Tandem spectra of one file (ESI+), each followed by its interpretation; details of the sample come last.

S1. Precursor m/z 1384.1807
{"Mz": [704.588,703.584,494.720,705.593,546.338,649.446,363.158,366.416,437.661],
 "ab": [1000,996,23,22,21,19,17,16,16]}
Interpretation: The ion is C84H160NaO12+. Another ion of the same compound would help confirm this. Much of the strong signal is not assigned to this ion. Observed at 576 s. Energy setting: 23.

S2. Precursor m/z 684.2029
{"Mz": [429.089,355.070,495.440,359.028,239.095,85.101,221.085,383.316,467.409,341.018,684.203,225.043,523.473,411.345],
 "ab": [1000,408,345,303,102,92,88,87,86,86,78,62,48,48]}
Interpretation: Likely siloxane background ion. The spectrum may be mixed. Observed at 570 s. Energy setting: 23.

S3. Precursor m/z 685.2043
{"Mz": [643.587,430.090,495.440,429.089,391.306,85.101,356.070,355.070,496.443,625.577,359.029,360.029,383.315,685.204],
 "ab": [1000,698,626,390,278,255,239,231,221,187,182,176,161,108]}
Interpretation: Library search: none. Formula: undetermined. The spectrum may be mixed. Observed at 571 s. Energy setting: 23.

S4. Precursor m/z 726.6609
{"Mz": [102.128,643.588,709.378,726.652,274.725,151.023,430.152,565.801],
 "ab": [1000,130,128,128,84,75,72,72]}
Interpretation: Tentative composition C44H88NO6+. Observed at 571 s. Energy setting: 23.
Peak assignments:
102.128 C6H16N+
643.588 C39H79O6+
726.652 precursor

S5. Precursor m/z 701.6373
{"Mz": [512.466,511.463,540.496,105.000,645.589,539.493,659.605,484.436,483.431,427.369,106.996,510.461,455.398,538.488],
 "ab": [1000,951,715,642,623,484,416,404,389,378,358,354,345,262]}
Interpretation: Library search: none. Formula: undetermined. Observed at 575 s. Energy setting: 23.

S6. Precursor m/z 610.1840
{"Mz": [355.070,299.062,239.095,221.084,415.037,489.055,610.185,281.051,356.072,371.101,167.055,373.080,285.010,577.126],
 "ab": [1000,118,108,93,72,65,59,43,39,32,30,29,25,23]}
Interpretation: Likely siloxane background ion. Observed at 583 s. Energy setting: 23.

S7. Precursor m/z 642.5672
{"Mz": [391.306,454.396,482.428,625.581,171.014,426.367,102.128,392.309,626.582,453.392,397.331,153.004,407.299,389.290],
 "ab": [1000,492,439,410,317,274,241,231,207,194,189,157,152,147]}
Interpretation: The ion is C38H76NO6+. A better scan would help confirm this. Much of the strong signal is not assigned to this ion. Observed at 573 s. Energy setting: 23.

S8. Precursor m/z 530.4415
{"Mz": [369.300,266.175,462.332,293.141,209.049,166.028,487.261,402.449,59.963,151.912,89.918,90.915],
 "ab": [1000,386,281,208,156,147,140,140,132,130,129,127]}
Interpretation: Tentative composition C30H60NO6+. Observed at 582 s. Energy setting: 23.

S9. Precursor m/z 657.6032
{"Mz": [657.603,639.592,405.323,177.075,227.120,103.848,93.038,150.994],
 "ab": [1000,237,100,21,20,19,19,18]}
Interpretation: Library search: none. Candidate ion formulas, none certain: C41H77N4O2+ (53% of fragment height). Precursor loses H2O to 639.592. Observed at 582 s. Energy setting: 23.

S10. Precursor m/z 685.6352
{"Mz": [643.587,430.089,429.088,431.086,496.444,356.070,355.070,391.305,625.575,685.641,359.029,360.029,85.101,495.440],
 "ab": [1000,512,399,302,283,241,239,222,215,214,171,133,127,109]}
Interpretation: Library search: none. Formula: undetermined. Precursor loses C3H6 to 643.587. The spectrum may be mixed. Observed at 574 s. Energy setting: 23.

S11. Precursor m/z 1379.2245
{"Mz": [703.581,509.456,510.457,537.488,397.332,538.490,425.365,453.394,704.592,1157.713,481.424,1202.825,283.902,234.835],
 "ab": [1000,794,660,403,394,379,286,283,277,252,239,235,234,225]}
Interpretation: The ion is C84H164NO12+. Another ion of the same compound would help confirm this. Much of the strong signal is not assigned to this ion. Observed at 578 s. Energy setting: 23.

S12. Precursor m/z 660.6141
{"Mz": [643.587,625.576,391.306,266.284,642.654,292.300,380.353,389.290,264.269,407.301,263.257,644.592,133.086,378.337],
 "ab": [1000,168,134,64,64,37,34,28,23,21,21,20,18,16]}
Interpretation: Likely inorganic or metal-containing ion. Observed at 569 s. Energy setting: 23.

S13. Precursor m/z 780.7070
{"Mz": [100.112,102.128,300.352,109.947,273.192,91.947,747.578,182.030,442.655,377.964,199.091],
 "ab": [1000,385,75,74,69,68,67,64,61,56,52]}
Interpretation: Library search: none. Formula: undetermined. Observed at 582 s. Energy setting: 23.

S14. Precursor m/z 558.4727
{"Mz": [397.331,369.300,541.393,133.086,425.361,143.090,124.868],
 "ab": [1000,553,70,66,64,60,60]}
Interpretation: Tentative composition C32H64NO6+. Observed at 584 s. Energy setting: 23.
Peak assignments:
369.300 C22H41O4+
397.331 C24H45O4+
425.361 C26H49O4+

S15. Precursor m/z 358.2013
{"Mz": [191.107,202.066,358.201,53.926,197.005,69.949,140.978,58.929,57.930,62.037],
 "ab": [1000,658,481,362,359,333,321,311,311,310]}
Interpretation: Tentative composition C21H28NO4+. Observed at 578 s. Energy setting: 23.

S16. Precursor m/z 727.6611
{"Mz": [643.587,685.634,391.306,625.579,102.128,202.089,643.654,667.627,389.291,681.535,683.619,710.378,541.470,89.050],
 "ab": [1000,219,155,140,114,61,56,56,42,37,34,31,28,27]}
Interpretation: Tentative composition C44H88NO6+. The selected precursor is its M+1 isotope peak. Observed at 574 s. Energy setting: 23.

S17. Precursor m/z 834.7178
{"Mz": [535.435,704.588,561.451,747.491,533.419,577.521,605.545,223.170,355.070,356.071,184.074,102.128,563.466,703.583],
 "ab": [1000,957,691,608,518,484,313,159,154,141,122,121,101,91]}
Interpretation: Tentative composition C51H96NO7+. Observed at 584 s. Energy setting: 23.
Peak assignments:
184.074 C9H12O4+•
223.170 C14H23O2+
533.419 C33H57O5+
535.435 C33H59O5+
561.451 C35H61O5+
563.466 C35H63O5+

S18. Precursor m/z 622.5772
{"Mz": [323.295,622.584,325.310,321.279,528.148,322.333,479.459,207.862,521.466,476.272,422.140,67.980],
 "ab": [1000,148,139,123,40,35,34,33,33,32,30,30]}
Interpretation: Ion C39H76NO4+, likely [M+NH4]+ of C39H72O4; structure open. Class: Fatty Acyls. Observed at 574 s. Energy setting: 23.
Structure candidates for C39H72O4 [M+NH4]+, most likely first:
2-[(Z)-octadec-9-enoyl]oxypropyl (Z)-octadec-9-enoate, CCCCCCCCC=CCCCCCCCC(=O)OCC(C)OC(=O)CCCCCCCC=CCCCCCCCC (0.12)
3-[(Z)-octadec-9-enoyl]oxypropyl (Z)-octadec-9-enoate, CCCCCCCCC=CCCCCCCCC(=O)OCCCOC(=O)CCCCCCCC=CCCCCCCCC (0.05)
other (0.83)
Peak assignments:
321.279 C21H37O2+
323.295 C21H39O2+
325.310 C21H41O2+

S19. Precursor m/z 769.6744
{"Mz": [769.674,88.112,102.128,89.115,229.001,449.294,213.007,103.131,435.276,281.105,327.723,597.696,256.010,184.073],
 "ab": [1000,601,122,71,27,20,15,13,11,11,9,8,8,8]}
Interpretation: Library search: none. Formula: undetermined. The spectrum may be mixed. Observed at 577 s. Energy setting: 23.

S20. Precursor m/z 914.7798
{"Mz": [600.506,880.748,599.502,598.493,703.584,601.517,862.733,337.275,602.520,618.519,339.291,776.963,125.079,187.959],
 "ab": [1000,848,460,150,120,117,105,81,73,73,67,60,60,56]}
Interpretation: Tentative composition C57H104NO7+. Observed at 577 s. Energy setting: 23.

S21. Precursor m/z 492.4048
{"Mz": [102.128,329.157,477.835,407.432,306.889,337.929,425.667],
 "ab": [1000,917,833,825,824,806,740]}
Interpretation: Tentative composition C30H54NO4+. Much of the strong signal is not assigned to this ion. Observed at 570 s. Energy setting: 23.

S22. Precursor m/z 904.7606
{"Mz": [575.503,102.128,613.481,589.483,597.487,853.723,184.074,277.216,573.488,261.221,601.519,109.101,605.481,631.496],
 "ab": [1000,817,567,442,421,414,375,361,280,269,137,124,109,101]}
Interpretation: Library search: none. Formula: undetermined. Observed at 573 s. Energy setting: 23.

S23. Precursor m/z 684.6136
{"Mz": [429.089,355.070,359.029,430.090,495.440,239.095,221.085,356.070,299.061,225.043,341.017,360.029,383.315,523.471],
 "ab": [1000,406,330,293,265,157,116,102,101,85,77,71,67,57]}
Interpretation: Likely siloxane background ion. The spectrum may be mixed. Observed at 568 s. Energy setting: 23.

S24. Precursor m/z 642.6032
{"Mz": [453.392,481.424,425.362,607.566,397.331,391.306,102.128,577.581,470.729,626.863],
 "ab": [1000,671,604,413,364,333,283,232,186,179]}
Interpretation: The ion is C39H80NO5+. A better scan would help confirm this. Much of the strong signal is not assigned to this ion. Observed at 569 s. Energy setting: 23.

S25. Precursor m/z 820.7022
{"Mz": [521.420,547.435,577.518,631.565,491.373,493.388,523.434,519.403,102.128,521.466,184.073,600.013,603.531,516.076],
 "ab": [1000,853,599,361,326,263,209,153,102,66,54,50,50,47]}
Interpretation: Tentative composition C50H94NO7+. Observed at 568 s. Energy setting: 23.
Peak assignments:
491.373 C30H51O5+
493.388 C30H53O5+
519.403 C32H55O5+
521.420 C32H57O5+
523.434 C32H59O5+
547.435 C34H59O5+
577.518 C37H69O4+
631.565 C41H75O4+

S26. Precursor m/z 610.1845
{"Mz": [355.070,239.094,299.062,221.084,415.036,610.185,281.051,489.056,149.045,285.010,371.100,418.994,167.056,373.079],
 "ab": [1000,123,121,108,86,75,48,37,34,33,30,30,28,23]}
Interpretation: Likely siloxane background ion. Observed at 572 s. Energy setting: 23.

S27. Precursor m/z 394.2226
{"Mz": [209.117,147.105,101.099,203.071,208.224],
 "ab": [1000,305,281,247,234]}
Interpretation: Tentative composition C21H32NO6+. Observed at 578 s. Energy setting: 23.
Peak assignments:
203.071 C12H11O3+
209.117 C12H17O3+

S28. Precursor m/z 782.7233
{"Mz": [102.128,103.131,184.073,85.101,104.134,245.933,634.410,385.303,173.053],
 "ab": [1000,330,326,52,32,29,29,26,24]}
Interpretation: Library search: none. Formula: undetermined. Observed at 576 s. Energy setting: 23.

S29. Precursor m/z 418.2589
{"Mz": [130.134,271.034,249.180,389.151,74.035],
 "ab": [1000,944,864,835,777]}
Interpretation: Tentative composition C24H36NO5+. A better scan would help confirm this. Much of the strong signal is not assigned to this ion. Observed at 583 s. Energy setting: 23.

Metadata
Source: Homo sapiens
Acquired on: Thermo Orbitrap Exploris 240
Sample: time: 72 hours post infection; strain: HFF-hTERT fibroblasts; material: cultured fibroblast cells; treatment: HCMV infection (TB40/E-GFP); chromatography: Reversed phase; Phenomenex Kinetex C18 (100 x 2.1mm,2.6um)
Project: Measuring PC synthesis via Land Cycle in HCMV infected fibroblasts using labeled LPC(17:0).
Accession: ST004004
